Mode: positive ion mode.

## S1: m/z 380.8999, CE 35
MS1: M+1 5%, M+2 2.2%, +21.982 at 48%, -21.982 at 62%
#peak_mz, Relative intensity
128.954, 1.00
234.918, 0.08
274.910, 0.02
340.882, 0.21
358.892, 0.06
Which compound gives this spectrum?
Likely inorganic or metal-containing ion. Estimated probability 0.80. Retention time: 24.9 min.

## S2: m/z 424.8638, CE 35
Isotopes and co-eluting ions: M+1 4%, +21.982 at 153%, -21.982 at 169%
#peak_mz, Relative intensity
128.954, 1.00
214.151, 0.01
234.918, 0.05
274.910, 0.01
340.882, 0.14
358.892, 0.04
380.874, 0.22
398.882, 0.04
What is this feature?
Likely inorganic or metal-containing ion. Estimated probability 0.80. Retention time: 24.8 min.

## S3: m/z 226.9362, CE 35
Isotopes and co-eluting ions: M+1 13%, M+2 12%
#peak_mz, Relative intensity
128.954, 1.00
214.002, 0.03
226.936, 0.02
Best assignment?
Likely inorganic or metal-containing ion. This scan alone may not settle the call. Estimated probability 0.78. Retention time: 24.8 min.

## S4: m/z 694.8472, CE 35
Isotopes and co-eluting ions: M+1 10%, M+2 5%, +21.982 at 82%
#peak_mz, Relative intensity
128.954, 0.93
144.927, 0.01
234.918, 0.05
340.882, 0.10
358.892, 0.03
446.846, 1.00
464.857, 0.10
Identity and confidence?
Likely inorganic or metal-containing ion. Estimated probability 0.80. Retention time: 24.8 min.

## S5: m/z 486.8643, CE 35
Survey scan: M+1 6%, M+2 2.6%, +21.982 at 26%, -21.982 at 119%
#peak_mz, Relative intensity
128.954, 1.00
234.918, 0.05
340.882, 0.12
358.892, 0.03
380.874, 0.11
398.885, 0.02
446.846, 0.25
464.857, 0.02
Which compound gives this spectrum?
Likely inorganic or metal-containing ion. Estimated probability 0.80. Retention time: 24.8 min.

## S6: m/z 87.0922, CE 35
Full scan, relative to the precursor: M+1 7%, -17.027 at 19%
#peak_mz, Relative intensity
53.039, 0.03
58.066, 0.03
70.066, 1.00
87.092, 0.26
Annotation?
Ion C4H11N2+, likely [M+H]+ of C4H10N2; structure open. Estimated probability 0.85. Retention time: 24.8 min.
Annotated peaks: 87.092 = C4H11N2+ (precursor) | 70.066 = C4H8N+ (loss of NH3)
Possible structures for C4H10N2 [M+H]+ (probability): 2-methylprop-1-ene-1,1-diamine, CC(C)=C(N)N, p=0.11 | 1-imino-2-methylpropan-2-amine, CC(C)(N)C=N, p=0.04 | but-3-ene-1,1-diamine, C=CCC(N)N, p=0.04 | 2-(methylideneamino)propan-2-amine, C=NC(C)(C)N, p=0.04 | pyrrolidin-3-amine, NC1CCNC1, p=0.03 | something else, p=0.74

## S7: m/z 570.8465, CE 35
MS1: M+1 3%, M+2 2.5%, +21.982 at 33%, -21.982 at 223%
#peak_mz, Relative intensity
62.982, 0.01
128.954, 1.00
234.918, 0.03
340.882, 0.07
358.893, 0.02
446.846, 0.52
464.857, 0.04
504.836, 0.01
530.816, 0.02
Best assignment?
Likely inorganic or metal-containing ion. Estimated probability 0.80. Retention time: 24.8 min.

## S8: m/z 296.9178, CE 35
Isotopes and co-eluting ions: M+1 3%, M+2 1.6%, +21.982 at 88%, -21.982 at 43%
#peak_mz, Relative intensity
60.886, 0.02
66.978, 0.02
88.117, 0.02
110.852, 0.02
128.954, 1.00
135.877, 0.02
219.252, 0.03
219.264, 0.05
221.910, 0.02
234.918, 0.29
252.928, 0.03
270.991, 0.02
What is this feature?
Likely inorganic or metal-containing ion. This scan alone may not settle the call. Estimated probability 0.78. Retention time: 24.8 min.

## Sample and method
Acquired on: Q Exactive
Preparation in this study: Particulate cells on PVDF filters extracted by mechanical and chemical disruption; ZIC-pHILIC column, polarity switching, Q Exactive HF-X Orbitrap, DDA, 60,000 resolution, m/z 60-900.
Run type: pooled QC
Method: HILIC positive mode DDA
Run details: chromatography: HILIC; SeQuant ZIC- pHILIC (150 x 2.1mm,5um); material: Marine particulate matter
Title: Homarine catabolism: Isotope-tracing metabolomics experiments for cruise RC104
